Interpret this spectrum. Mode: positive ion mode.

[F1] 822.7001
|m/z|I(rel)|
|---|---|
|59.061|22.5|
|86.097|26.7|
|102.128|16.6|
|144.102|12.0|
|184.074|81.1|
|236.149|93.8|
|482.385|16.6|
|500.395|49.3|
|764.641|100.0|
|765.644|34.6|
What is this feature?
Fragments with one fitting formula: 102.128 C6H16N+, 86.097 C5H12N+, 59.061 C2H7N2+. RT 832 s.

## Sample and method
Mass spectrometer: Q-Exactive
Preparation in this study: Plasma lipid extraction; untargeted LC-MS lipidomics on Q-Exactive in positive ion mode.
Sample: run type: pooled QC
Study: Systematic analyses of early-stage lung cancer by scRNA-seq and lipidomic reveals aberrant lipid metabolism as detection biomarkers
